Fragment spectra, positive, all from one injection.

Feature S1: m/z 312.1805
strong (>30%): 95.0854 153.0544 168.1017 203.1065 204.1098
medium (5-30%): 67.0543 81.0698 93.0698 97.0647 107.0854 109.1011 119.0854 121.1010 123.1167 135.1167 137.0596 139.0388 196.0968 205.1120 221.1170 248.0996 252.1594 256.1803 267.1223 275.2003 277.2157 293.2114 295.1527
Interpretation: Ion formula probably C16H26NO5+. This scan alone may not settle the call. Estimated probability 0.87. Elutes at 4.2 min.
Fragment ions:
  67.0543: C5H7+
  81.0698: C6H9+
  93.0698: C7H9+
  95.0854: C7H11+
  97.0647: C6H9O+
  107.0854: C8H11+
  109.1011: C8H13+
  119.0854: C9H11+ loss of C7H15NO5
  121.1010: C9H13+ loss of C7H13NO5
  123.1167: C9H15+ loss of C7H11NO5
  135.1167: C10H15+ loss of C6H11NO5
  137.0596: C8H9O2+ loss of C8H17NO3
  139.0388: C7H7O3+ loss of C9H19NO2
  153.0544: C8H9O3+ loss of C8H17NO2
  168.1017: C9H14NO2+ loss of C7H12O3
  196.0968: C10H14NO3+ loss of C6H12O2
  203.1065: C13H15O2+ loss of C3H11NO3
  221.1170: C13H17O3+ loss of C3H9NO2
  252.1594: C14H22NO3+ loss of C2H4O2
  267.1223: C14H19O5+ loss of C2H7N
  295.1527: C16H23O5+ loss of NH3

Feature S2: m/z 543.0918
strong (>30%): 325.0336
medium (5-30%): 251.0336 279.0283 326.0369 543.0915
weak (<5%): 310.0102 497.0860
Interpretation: Candidate ion formulas, none certain: C29H19O11+ (score 0.88, explains 96%). Elutes at 4.2 min.

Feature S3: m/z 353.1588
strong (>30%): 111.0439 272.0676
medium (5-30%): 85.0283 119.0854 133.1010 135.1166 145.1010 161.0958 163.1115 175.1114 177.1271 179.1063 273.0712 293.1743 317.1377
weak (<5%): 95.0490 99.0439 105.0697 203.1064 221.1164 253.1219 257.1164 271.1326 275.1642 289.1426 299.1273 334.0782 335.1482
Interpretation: C18H25O7+; most likely C18H24O7 as [M+H]+. No structure assigned. Elutes at 4.2 min.

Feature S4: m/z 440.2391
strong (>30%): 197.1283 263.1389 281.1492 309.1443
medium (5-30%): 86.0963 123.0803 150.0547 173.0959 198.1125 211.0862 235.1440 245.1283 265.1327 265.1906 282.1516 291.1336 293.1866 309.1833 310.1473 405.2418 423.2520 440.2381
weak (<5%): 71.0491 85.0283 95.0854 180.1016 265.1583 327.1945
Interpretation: Small ions: 123.0803 C8H11O+, 86.0963 C5H12N+. Often a marker: 86.0963 (leucine or isoleucine immonium); isomers are possible. Elutes at 4.2 min.

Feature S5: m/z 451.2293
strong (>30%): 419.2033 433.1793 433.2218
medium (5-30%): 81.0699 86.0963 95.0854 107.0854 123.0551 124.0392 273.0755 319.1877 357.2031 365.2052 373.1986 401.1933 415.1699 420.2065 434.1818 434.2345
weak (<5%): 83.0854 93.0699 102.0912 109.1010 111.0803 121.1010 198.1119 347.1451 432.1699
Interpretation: Losses from the precursor: CH4O to 419.2033. Small ions: 124.0392 C6H6NO2+, 123.0551 C6H7N2O+, 107.0854 C8H11+, 95.0854 C7H11+, 86.0963 C5H12N+, 81.0699 C6H9+. Elutes at 4.2 min.

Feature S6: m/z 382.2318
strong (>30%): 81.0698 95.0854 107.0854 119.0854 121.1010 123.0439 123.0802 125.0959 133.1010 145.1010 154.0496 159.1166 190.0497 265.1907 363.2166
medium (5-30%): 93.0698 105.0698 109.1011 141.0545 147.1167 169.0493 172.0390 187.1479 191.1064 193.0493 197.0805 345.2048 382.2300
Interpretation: Small ions: 169.0493 C8H9O4+, 159.1166 C12H15+, 154.0496 C7H8NO3+, 147.1167 C11H15+, 145.1010 C11H13+, 141.0545 C7H9O3+, 133.1010 C10H13+, 125.0959 C8H13O+, 123.0802 C8H11O+, 123.0439 C7H7O2+, 121.1010 C9H13+, 119.0854 C9H11+, 109.1011 C8H13+, 107.0854 C8H11+, 105.0698 C8H9+, 95.0854 C7H11+, 93.0698 C7H9+, 81.0698 C6H9+. Elutes at 4.2 min.

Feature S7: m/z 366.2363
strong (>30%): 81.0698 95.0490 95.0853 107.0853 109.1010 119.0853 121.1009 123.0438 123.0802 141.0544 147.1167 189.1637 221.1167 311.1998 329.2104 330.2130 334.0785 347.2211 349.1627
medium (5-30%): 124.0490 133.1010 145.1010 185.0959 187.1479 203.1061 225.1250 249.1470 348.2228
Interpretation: Ion formula probably C21H33O5+. What was isolated is the M+1 isotope of that ion. Estimated probability 0.84. Elutes at 4.2 min.

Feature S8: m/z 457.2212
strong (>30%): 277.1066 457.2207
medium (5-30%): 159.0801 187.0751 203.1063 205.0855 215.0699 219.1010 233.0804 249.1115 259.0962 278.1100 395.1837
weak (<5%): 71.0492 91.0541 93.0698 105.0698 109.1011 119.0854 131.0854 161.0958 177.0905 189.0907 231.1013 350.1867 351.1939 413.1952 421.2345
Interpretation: Composition C26H33O7+; not identified further. This scan alone may not settle the call. Estimated probability 0.97. Elutes at 4.2 min.
Fragment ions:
  119.0854: C9H11+
  131.0854: C10H11+
  159.0801: C11H11O+
  161.0958: C11H13O+
  187.0751: C12H11O2+
  203.1063: C13H15O2+
  205.0855: C12H13O3+
  215.0699: C13H11O3+
  219.1010: C13H15O3+
  231.1013: C14H15O3+
  233.0804: C13H13O4+
  249.1115: C14H17O4+
  259.0962: C15H15O4+ loss of C11H18O3
  277.1066: C15H17O5+ loss of C11H16O2
  395.1837: C24H27O5+ loss of C2H6O2
  413.1952: C24H29O6+ loss of C2H4O
  457.2207: precursor

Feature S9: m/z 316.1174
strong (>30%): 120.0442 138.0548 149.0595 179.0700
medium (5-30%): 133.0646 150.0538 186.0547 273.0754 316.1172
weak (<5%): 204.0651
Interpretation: C17H18NO5+; most likely C17H17NO5 as [M+H]+. No structure assigned. Estimated probability 0.73. Elutes at 4.2 min.
Fragment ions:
  120.0442: C7H6NO+ loss of C10H12O4
  133.0646: C9H9O+ loss of C8H9NO4
  138.0548: C7H8NO2+ loss of C10H10O3
  149.0595: C9H9O2+ loss of C8H9NO3
  150.0538: C8H8NO2+ loss of C9H10O3
  179.0700: C10H11O3+ loss of C7H7NO2
  186.0547: C11H8NO2+ loss of C6H10O3
  204.0651: C11H10NO3+ loss of C6H8O2
  273.0754: C15H13O5+ loss of C2H5N
  316.1172: precursor

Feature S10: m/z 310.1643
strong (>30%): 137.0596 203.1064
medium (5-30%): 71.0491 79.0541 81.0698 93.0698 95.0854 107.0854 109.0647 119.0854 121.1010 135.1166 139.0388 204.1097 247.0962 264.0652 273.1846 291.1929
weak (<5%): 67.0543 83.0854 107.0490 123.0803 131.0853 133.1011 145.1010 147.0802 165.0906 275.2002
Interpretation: C16H24NO5+; most likely C16H20O5 as [M+NH4]+. No structure assigned. Estimated probability 0.80. Elutes at 4.2 min.
Fragment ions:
  67.0543: C5H7+
  71.0491: C4H7O+
  79.0541: C6H7+
  81.0698: C6H9+
  93.0698: C7H9+
  95.0854: C7H11+
  107.0490: C7H7O+
  107.0854: C8H11+
  109.0647: C7H9O+
  119.0854: C9H11+ loss of C7H13NO5
  121.1010: C9H13+ loss of C7H11NO5
  123.0803: C8H11O+ loss of C8H13NO4
  131.0853: C10H11+ loss of C6H13NO5
  133.1011: C10H13+ loss of C6H11NO5
  135.1166: C10H15+ loss of C6H9NO5
  137.0596: C8H9O2+ loss of C8H15NO3
  139.0388: C7H7O3+ loss of C9H17NO2
  145.1010: C11H13+ loss of C5H11NO5
  147.0802: C10H11O+ loss of C6H13NO4
  165.0906: C10H13O2+ loss of C6H11NO3
  203.1064: C13H15O2+ loss of C3H9NO3
  247.0962: C14H15O4+ loss of C2H9NO

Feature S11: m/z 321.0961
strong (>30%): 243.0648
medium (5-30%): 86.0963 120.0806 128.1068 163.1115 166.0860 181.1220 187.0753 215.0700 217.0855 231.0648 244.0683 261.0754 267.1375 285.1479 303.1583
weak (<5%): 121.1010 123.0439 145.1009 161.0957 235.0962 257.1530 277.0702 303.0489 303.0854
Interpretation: Losses from the precursor: C2H4O2 to 261.0754. Small ions: 163.1115 C11H15O+, 128.1068 C7H14NO+, 120.0806 C8H10N+, 86.0963 C5H12N+. Elutes at 4.2 min.

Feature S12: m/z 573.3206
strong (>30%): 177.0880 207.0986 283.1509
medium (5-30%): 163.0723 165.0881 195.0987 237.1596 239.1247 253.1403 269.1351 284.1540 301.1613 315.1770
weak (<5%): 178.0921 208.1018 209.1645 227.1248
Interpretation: No confident match or formula. Elutes at 4.2 min.

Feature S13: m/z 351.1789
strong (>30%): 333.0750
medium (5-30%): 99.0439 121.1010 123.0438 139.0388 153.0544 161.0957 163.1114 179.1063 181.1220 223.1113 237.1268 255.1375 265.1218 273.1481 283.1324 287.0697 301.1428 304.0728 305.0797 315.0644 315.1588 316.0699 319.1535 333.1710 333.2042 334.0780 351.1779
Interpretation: C19H27O6+; most likely C19H26O6 as [M+H]+. No structure assigned. Estimated probability 0.83. Elutes at 4.2 min.
Fragment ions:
  99.0439: C5H7O2+
  121.1010: C9H13+
  123.0438: C7H7O2+
  139.0388: C7H7O3+
  153.0544: C8H9O3+ loss of C11H18O3
  161.0957: C11H13O+ loss of C8H14O5
  163.1114: C11H15O+ loss of C8H12O5
  179.1063: C11H15O2+ loss of C8H12O4
  181.1220: C11H17O2+ loss of C8H10O4
  223.1113: C16H15O+ loss of C3H12O5
  237.1268: C17H17O+ loss of C2H10O5
  255.1375: C17H19O2+ loss of C2H8O4
  265.1218: C18H17O2+ loss of CH10O4
  273.1481: C17H21O3+ loss of C2H6O3
  283.1324: C18H19O3+ loss of CH8O3
  301.1428: C18H21O4+ loss of CH6O2
  315.1588: C19H23O4+ loss of 2 H2O
  319.1535: C18H23O5+ loss of CH4O
  351.1779: precursor
Structure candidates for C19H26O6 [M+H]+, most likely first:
  COC(=O)C(C)=CCCC(C)=CCC1(CC(=O)O)CC(=O)CCC1=O: 0.07
  C=C(CCC(=O)O)C1CCC2(C)OC3=C(CC12)C(=O)C(OC)CC3O (in silico): 0.03
  not listed: 0.90

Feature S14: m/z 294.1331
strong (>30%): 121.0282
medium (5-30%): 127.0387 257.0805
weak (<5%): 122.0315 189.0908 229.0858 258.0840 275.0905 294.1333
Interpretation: Composition C15H20NO5+; not identified further. This scan alone may not settle the call. Estimated probability 0.95. Elutes at 4.2 min.
Fragment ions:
  121.0282: C7H5O2+ loss of C8H15NO3
  127.0387: C6H7O3+ loss of C9H13NO2
  189.0908: C12H13O2+ loss of C3H7NO3
  294.1333: precursor

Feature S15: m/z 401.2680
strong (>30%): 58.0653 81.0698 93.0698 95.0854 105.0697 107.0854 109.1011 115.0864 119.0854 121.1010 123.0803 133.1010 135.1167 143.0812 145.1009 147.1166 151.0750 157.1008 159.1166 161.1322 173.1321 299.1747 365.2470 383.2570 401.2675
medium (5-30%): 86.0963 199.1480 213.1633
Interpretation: Losses from the precursor: H2O to 383.2570, 2 H2O to 365.2470. Small ions: 173.1321 C13H17+, 161.1322 C12H17+, 159.1166 C12H15+, 157.1008 C12H13+, 147.1166 C11H15+, 145.1009 C11H13+, 143.0812 C6H11N2O2+, 135.1167 C10H15+, 133.1010 C10H13+, 123.0803 C8H11O+, 121.1010 C9H13+, 119.0854 C9H11+, 115.0864 C5H11N2O+, 109.1011 C8H13+, 107.0854 C8H11+, 105.0697 C8H9+, 95.0854 C7H11+, 93.0698 C7H9+, 86.0963 C5H12N+, 81.0698 C6H9+, 58.0653 C3H8N+. Often a marker: 86.0963 (leucine or isoleucine immonium); isomers are possible. Elutes at 4.2 min.

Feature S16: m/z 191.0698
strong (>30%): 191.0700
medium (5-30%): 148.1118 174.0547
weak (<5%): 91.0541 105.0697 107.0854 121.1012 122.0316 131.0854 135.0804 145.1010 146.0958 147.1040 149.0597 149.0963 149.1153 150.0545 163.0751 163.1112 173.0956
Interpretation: Composition C11H11O3+; not identified further. This scan alone may not settle the call. Elutes at 4.2 min.

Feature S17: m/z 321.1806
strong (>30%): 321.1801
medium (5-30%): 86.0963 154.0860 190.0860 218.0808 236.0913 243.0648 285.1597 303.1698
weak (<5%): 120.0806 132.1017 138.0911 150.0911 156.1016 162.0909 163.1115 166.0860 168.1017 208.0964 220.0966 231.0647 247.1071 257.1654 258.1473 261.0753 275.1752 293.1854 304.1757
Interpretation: Likely metal adduct ion. Estimated probability 0.55. Elutes at 4.3 min.

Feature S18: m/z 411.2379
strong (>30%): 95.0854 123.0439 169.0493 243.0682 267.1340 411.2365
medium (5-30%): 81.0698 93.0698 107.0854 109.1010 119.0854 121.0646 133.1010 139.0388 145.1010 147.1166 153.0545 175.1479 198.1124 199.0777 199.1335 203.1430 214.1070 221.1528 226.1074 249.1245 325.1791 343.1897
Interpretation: C22H35O7+; most likely C22H34O7 as [M+H]+. No structure assigned. This scan alone may not settle the call. Estimated probability 0.75. Elutes at 4.3 min.
Fragment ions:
  81.0698: C6H9+
  93.0698: C7H9+
  95.0854: C7H11+
  107.0854: C8H11+
  109.1010: C8H13+
  119.0854: C9H11+
  121.0646: C8H9O+
  123.0439: C7H7O2+
  133.1010: C10H13+
  139.0388: C7H7O3+
  145.1010: C11H13+
  147.1166: C11H15+
  153.0545: C8H9O3+
  169.0493: C8H9O4+
  175.1479: C13H19+
  199.1335: C11H19O3+
  203.1430: C14H19O+
  221.1528: C14H21O2+ loss of C8H14O5
  325.1791: C21H25O3+ loss of CH10O4
  343.1897: C21H27O4+ loss of CH8O3
  411.2365: precursor
Structure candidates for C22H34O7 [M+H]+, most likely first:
  Forskolin, C=CC1(C)CC(=O)C2(O)C(C)(O1)C(OC(C)=O)C(O)C1C(C)(C)CCC(O)C12C: 0.20
  COC1C(OC(=O)C=CC(O)C(C)O)CCC2(CO2)C1C1(C)OC1CC=C(C)C: 0.07
  Arthrosporol A, CC(C=CC1C(C)(O)CCC(O)C1(C)C)=CC(O)C12OC1C(O)C(CO)=CC2O: 0.05
  not listed: 0.68

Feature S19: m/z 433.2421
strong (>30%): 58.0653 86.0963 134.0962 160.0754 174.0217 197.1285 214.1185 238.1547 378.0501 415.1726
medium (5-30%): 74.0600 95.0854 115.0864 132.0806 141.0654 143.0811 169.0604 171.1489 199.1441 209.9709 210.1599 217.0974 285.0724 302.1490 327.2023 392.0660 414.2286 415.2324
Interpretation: Tentatively CC(C)CC1NC(=O)C(C)N(C)C(=O)CNC(=O)C(C(O)c2ccccc2)N(C)C1=O or a related isomer (C22H32N4O5, [M+H]+). Likely class: Carboxylic acids and derivatives. Estimated probability 0.59. Elutes at 4.3 min.
Fragment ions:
  58.0653: C3H8N+
  74.0600: C3H8NO+
  86.0963: C5H12N+
  95.0854: C7H11+
  115.0864: C5H11N2O+
  132.0806: C9H10N+
  134.0962: C9H12N+
  141.0654: C6H9N2O2+
  143.0811: C6H11N2O2+
  160.0754: C10H10NO+
  169.0604: C7H9N2O3+
  171.1489: C9H19N2O+
  197.1285: C10H17N2O2+
  199.1441: C10H19N2O2+
  210.1599: C11H20N3O+
  214.1185: C9H16N3O3+
  217.0974: C12H13N2O2+
  238.1547: C12H20N3O2+ loss of C10H13NO3
  302.1490: C16H20N3O3+ loss of C6H13NO2
  327.2023: C15H27N4O4+ loss of C7H6O
  415.2324: C22H31N4O4+ loss of H2O
Structure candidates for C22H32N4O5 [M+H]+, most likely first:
  CC(C)CC1NC(=O)C(C)N(C)C(=O)CNC(=O)C(C(O)c2ccccc2)N(C)C1=O: 0.59
  not listed: 0.41

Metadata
Mass spectrometer: Q Exactive
Run type: pooled QC
Method: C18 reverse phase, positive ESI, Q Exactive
Study: Chemical and Genetic Fungal Diversity
